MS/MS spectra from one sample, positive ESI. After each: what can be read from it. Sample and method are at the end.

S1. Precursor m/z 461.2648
57.0340,30
57.0703,117 C4H9+
67.0544,19
69.0701,31 C5H9+
71.0857,101 C5H11+
81.0700,47 C6H9+
83.0858,35 C6H11+
85.1013,69 C6H13+
95.0855,65 C7H11+
97.1013,30
109.1011,27
123.1168,18
148.9975,774 C2H7NaO4P+
150.0007,16
176.9925,22
183.0425,27
223.0343,53 C5H13NaO6P+
313.2727,295 C19H37O3+
314.2763,89
337.2717,22
353.2657,50 C19H38NaO4+
415.2208,23
443.2532,34 C21H41NaO6P+ loss of H2O
461.2641,999 precursor
Annotation?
Tentatively CCCCCCCCCCCCCCCC(=O)OCC(O)COP(=O)(O)OCC or a related isomer (C21H43O7P, [M+Na]+). Class: Glycerophospholipids. Confidence 0.53. Observed at 7.4 min.
Chance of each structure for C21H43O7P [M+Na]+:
  CCCCCCCCCCCCCCCC(=O)OCC(O)COP(=O)(O)OCC: 0.53
  CCCCCCCCCCCCCCCC(=O)OCC(O)COP(=O)(OC)OC: 0.24
  not listed: 0.23

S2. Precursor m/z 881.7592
55.0547,280 C4H7+
57.0703,611 C4H9+
67.0546,502 C5H7+
69.0702,767 C5H9+
70.0739,55
71.0858,479 C5H11+
79.0544,115 C6H7+
81.0700,772 C6H9+
82.0739,49
83.0856,699 C6H11+
85.1012,290 C6H13+
93.0698,226 C7H9+
95.0855,999 C7H11+
96.0889,78
97.0657,43 C6H9O+
97.1012,484 C7H13+
107.0856,173 C8H11+
109.1012,485 C8H13+
111.1169,187 C8H15+
121.1013,300 C9H13+
123.1170,199 C9H15+
135.1170,301 C10H15+
137.1328,67 C10H17+
149.1344,92
151.1501,43
163.1503,44
265.2522,74
447.3452,68
577.5193,186
578.5236,76
599.5002,248
600.5046,74
603.5356,87
625.5198,112 C39H70NaO4+
626.5274,45
881.7562,370 precursor
Best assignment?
C55H102NaO6+; most likely C55H102O6 as [M+Na]+. No structure assigned. Class: Glycerolipids. Confidence 0.88. Observed at 7.4 min.

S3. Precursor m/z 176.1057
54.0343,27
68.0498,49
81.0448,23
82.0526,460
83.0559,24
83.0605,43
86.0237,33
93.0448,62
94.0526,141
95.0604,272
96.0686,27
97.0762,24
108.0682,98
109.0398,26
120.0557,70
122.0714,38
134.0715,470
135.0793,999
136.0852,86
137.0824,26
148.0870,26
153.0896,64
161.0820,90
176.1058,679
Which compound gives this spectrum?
Ion formula probably C11H14NO+. This spectrum alone may not be enough to confirm it. Observed at 7.4 min.

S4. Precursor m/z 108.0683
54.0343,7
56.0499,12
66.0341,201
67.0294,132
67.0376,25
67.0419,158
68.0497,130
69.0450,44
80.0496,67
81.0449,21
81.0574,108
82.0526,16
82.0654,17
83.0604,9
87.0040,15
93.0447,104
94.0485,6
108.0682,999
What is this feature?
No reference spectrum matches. No confident formula. Precursor loses HCN to 81.0574. Low-mass fragments fit 93.0447 C5H5N2+, 81.0449 C4H5N2+, 80.0496 C5H6N+, 69.0450 C3H5N2+, 68.0497 C4H6N+, 67.0294 C3H3N2+, 66.0341 C4H4N+. Observed at 7.4 min.

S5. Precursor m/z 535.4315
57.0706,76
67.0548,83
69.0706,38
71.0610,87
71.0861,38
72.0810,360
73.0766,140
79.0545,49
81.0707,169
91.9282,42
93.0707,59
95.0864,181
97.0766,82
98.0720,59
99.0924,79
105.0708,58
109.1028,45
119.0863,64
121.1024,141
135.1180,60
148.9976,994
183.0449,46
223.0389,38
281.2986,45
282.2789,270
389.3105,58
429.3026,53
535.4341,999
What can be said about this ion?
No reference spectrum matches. No confident formula. Low-mass fragments fit 135.1180 C10H15+, 121.1024 C9H13+, 119.0863 C9H11+, 105.0708 C8H9+, 99.0924 C5H11N2+, 97.0766 C5H9N2+, 95.0864 C7H11+, 93.0707 C7H9+, 81.0707 C6H9+, 73.0766 C3H9N2+, 72.0810 C4H10N+, 71.0610 C3H7N2+, 67.0548 C5H7+, 57.0706 C4H9+. Observed at 7.4 min.

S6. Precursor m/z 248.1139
95.0615,63 C5H7N2+
95.0864,43 C7H11+
109.1020,21
110.0725,42
111.0923,20
120.0571,51
122.0725,39
124.0871,186 C6H10N3+
137.0824,547 C6H9N4+
138.0870,21
161.0820,999 C8H9N4+ loss of C3H5NO2
162.0860,96
165.0795,76
179.0928,727 C8H11N4O+ loss of C3H3NO
180.0975,98
202.1121,77
206.1432,21
207.0873,96 C9H11N4O2+ loss of C2H3N
220.1192,271 C10H14N5O+ loss of CO
221.1256,53
Best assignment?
Ion formula probably C11H14N5O2+. Confidence 0.61. Observed at 7.5 min.

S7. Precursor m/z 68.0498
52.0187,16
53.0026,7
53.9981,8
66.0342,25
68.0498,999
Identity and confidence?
C4H6N+; most likely C4H5N as [M+H]+. No structure assigned. Observed at 7.5 min.

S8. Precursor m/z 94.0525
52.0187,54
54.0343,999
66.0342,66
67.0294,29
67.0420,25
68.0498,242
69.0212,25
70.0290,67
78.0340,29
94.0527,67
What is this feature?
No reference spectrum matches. No confident formula. Low-mass fragments fit 66.0342 C4H4N+, 54.0343 C3H4N+, 52.0187 C3H2N+. Observed at 7.5 min.

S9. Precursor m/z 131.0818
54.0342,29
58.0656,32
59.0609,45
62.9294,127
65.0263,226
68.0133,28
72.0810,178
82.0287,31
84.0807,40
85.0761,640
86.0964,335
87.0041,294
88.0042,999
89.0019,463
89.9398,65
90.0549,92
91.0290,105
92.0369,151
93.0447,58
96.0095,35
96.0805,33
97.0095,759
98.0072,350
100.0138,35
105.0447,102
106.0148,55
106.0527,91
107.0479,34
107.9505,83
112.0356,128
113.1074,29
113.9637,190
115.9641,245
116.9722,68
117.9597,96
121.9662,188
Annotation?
Ion formula probably C5H11N2O2+. Much of the strong signal is not assigned to this ion. Observed at 7.6 min.

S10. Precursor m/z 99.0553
54.0343,69 C3H4N+ loss of CH3NO
55.0421,19
55.0546,30
56.0374,58
56.0500,382 C3H6N+ loss of HNCO
57.0452,186 C2H5N2+ loss of C2H2O
57.0533,27
58.0292,118 C2H4NO+ loss of C2H3N
58.0530,103
58.0656,191
59.0608,161
69.0451,20
70.0655,31
71.0607,44 C3H7N2+ loss of CO
72.0446,748 C3H6NO+ loss of HCN
72.0685,119
72.0810,30
73.0481,40
80.0496,19
81.0449,205 C4H5N2+ loss of H2O
82.0652,787
83.0241,20
83.0605,19
83.0685,43
83.0857,22
85.0397,70 C3H5N2O+ loss of CH2
99.0553,999 precursor
Best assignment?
C4H7N2O+; most likely C4H6N2O as [M+H]+. No structure assigned. Confidence 0.90. Observed at 7.6 min.

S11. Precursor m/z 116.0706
56.0500,38
58.0656,23
59.0370,131
59.0608,39
60.0448,63 C2H6NO+ loss of C3H4O
67.0294,26
70.0654,999 C4H8N+ pyrrolinium (proline/pyrrolidine immonium)
71.0688,53
72.0810,86 C4H10N+ loss of CO2
73.0399,22
73.0763,56
74.0603,21
74.0966,31
75.0105,27
75.0555,57
77.0136,66
78.0107,73
82.0527,22
85.0397,38
88.0757,27
90.0106,25
116.0707,135 precursor
Annotation?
Likely Proline, O=C(O)C1CCCN1 (C5H9NO2, [M+H]+). Class: Carboxylic acids and derivatives. Confidence 0.71. Observed at 7.6 min.
Chance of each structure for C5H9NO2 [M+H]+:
  Proline, O=C(O)C1CCCN1: 0.71
  2-(prop-1-enylamino)acetic acid, CC=CNCC(=O)O: 0.05
  not listed: 0.24

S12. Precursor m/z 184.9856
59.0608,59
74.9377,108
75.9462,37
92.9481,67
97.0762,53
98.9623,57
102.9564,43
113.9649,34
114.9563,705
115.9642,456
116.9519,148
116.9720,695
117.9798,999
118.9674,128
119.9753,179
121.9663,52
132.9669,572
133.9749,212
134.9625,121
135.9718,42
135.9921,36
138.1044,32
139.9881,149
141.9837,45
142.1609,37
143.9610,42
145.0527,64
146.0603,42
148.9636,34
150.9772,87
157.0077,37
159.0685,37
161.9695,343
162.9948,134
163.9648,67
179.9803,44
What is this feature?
Likely inorganic or metal-containing ion. Confidence 0.80. Observed at 7.6 min.

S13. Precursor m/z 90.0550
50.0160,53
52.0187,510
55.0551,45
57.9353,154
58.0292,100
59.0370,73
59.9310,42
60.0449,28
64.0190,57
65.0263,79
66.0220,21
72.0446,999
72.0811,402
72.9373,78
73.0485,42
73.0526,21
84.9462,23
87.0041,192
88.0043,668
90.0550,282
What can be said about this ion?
C3H8NO2+; most likely C3H7NO2 as [M+H]+. No structure assigned. Observed at 7.6 min.

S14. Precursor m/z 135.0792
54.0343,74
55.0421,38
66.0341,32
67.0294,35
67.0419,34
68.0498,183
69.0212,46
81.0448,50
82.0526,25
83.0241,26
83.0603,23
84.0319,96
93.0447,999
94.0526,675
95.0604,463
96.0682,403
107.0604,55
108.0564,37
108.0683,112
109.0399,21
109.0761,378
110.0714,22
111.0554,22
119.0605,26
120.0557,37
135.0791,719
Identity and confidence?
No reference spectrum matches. No confident formula. Precursor loses HCN to 108.0683. Low-mass fragments fit 107.0604 C6H7N2+, 95.0604 C5H7N2+, 93.0447 C5H5N2+, 68.0498 C4H6N+. Observed at 7.6 min.

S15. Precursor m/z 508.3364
57.0344,63 C3H5O+
57.0706,66 C4H9+
62.9825,28
67.0551,56 C5H7+
69.0702,107 C5H9+
71.0860,42 C5H11+
81.0699,104 C6H9+
83.0864,127 C6H11+
93.0707,60 C7H9+
95.0856,136 C7H11+
97.1023,79 C7H13+
98.9842,118 H4O4P+
107.0867,20
109.1026,76
111.1178,55 C8H15+
121.1028,73
124.9378,105
127.0157,123 C2H8O4P+
135.1191,65
148.9985,22
155.0105,313 C3H8O5P+
170.9794,238
183.0418,883 C5H12O5P+
184.0472,60
201.0556,29
265.2551,51
339.2893,999 C21H39O3+
340.2926,287
447.2961,30
447.3507,23
463.2187,101
Which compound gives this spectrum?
Ion formula probably C25H51NO7P+. Confidence 0.66. Observed at 7.6 min.

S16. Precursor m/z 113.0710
54.0343,190 C3H4N+ loss of C2H5NO
55.0183,20
55.0547,21
56.0500,63 C3H6N+ loss of C2H3NO
58.0656,78 C3H8N+ loss of C2HNO
59.0370,57
59.0608,22
60.0448,147 C2H6NO+ loss of C3H3N
68.0498,54 C4H6N+ loss of CH3NO
70.0290,55 C3H4NO+ loss of C2H5N
70.0528,202
70.0654,501 C4H8N+ loss of HNCO
71.0368,39
71.0606,198 C3H7N2+ loss of C2H2O
71.0687,43
72.0446,51 C3H6NO+ loss of C2H3N
72.0810,118
81.0448,22
83.0605,999 C4H7N2+ loss of CH2O
84.0637,56
85.0761,101 C4H9N2+ loss of CO
86.0601,22
89.0019,56
90.0007,22
95.0604,113 C5H7N2+ loss of H2O
96.0079,31
96.0807,332
97.0760,176
98.0073,38
99.0061,21
113.0711,147 precursor
What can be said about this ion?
C5H9N2O+; most likely C5H8N2O as [M+H]+. No structure assigned. Confidence 0.78. Observed at 7.6 min.

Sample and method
Species: Mus musculus
Instrument: Q-Exactive
Preparation in this study: Small molecules extracted from mouse lung tissue; positive mode LC-MS/MS on a Q-Exactive.
Setting: On counter
Medium: high-fat diet
Treatment: air control
Time: 6 weeks
Material: lung tissue
Genotype: LDLR knockout
Method: positive mode LC-MS/MS, Q-Exactive
Latitude and longitude as deposited: 32.84 N, 117.26 W
Dataset: Mouse Lung Tissue Extract
MassIVE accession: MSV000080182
